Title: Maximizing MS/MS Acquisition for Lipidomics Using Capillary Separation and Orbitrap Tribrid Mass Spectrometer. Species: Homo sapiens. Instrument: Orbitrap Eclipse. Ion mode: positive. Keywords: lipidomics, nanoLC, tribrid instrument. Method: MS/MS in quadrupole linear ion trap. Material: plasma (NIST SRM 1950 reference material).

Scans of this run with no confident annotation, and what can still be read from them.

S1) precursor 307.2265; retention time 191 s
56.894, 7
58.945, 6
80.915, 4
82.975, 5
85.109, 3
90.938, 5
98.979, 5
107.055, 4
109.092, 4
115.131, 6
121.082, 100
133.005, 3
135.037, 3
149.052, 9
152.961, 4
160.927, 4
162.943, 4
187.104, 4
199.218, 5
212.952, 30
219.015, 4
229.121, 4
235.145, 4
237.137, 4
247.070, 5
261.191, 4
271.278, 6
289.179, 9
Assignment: Best ion formula, uncertain: C19H31O3+. A better scan would help confirm this. Much of the strong signal is not assigned to this ion.

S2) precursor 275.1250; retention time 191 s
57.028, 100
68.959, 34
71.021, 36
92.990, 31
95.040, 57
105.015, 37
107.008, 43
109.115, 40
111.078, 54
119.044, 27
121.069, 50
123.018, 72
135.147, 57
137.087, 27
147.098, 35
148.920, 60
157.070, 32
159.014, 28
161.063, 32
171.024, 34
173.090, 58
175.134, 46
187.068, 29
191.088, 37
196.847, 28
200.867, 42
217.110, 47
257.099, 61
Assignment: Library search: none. No confident formula.

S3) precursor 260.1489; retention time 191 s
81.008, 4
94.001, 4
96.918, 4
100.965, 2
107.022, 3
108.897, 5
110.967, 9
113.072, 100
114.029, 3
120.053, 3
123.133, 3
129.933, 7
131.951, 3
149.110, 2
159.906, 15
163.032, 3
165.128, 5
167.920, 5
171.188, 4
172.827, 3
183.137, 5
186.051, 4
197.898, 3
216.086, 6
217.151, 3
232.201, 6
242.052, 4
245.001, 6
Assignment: Best ion formula, uncertain: C12H22NO5+. A better scan would help confirm this. Much of the strong signal is not assigned to this ion.

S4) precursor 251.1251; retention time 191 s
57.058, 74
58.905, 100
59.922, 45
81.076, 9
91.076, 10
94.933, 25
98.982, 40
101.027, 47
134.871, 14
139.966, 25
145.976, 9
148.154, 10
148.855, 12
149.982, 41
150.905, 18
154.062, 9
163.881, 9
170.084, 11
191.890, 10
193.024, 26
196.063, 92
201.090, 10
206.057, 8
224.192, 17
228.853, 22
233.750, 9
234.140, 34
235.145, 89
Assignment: Best ion formula, uncertain: C12H20NaO4+. Another ion of the same compound would help confirm this. Much of the strong signal is not assigned to this ion.

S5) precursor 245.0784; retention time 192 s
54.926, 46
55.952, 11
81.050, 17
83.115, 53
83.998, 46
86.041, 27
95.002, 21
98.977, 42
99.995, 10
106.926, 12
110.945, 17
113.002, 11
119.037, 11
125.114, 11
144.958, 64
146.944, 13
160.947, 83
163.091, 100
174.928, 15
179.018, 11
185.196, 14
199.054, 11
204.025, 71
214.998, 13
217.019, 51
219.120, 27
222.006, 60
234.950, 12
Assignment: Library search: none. No confident formula.

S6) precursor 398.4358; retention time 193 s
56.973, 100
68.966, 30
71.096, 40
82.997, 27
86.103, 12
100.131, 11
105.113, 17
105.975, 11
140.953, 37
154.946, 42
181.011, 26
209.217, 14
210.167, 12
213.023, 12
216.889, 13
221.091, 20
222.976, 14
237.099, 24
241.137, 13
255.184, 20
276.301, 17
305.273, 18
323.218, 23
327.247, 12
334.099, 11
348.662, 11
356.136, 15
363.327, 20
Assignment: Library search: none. No confident formula.

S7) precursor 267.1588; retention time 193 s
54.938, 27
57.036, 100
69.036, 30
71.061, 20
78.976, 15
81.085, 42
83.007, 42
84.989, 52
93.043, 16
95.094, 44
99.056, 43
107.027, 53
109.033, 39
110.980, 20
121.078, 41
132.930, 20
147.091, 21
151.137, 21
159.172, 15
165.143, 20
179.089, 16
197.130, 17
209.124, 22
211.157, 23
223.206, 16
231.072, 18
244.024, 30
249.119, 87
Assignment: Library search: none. No confident formula.

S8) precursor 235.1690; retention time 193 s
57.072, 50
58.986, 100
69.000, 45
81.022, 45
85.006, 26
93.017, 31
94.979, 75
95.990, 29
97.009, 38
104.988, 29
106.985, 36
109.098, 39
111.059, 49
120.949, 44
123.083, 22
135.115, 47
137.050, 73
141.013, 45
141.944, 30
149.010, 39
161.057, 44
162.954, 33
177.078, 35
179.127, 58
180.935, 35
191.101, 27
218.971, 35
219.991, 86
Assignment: Best ion formula, uncertain: C15H23O2+. A better scan would help confirm this. Much of the strong signal is not assigned to this ion.

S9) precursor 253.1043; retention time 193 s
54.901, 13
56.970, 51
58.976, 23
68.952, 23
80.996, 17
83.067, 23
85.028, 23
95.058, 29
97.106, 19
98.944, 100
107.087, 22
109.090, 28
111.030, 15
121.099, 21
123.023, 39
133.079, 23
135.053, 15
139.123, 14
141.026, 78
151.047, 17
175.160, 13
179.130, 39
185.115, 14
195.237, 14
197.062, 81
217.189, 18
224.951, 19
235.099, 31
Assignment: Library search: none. No confident formula.

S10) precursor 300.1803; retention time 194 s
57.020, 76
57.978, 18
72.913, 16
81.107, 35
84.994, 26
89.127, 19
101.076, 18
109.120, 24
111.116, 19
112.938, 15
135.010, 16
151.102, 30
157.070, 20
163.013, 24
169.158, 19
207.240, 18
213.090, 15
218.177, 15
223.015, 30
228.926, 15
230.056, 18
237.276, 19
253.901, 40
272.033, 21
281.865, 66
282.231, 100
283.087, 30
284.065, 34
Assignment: Best ion formula, uncertain: C15H26NO5+.

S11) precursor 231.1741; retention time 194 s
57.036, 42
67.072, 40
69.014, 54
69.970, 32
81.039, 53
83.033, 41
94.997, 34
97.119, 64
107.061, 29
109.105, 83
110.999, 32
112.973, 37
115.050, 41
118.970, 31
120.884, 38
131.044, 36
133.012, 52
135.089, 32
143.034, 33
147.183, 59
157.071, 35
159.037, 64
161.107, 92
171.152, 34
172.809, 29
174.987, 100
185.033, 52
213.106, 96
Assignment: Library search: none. No confident formula. Losses from the precursor: C2H4O2 to 171.152.

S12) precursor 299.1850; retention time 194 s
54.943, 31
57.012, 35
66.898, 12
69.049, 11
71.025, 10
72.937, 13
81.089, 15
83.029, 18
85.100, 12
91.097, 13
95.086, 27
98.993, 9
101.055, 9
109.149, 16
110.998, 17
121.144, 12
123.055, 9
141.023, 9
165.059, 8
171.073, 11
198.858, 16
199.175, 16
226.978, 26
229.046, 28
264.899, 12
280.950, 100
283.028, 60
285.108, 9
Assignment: Best ion formula, uncertain: C16H27O5+.

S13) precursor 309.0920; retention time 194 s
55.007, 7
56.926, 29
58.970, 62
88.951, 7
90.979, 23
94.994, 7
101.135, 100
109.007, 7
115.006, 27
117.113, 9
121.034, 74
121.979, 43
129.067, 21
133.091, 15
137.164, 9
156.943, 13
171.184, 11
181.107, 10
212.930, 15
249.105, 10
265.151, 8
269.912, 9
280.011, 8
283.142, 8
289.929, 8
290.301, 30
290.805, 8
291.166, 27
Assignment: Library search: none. No confident formula.

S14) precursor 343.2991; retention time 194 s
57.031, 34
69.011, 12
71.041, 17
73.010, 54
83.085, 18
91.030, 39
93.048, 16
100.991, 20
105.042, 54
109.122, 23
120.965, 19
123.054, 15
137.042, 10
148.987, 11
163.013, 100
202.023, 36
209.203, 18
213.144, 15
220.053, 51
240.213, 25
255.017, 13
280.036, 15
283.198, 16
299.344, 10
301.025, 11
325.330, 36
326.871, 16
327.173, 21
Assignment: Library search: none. No confident formula.

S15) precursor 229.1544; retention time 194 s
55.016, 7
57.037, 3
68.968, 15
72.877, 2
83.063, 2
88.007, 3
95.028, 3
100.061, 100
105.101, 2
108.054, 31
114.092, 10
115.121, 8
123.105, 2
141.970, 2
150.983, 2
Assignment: Best ion formula, uncertain: C11H21N2O3+. A better scan would help confirm this. Much of the strong signal is not assigned to this ion.
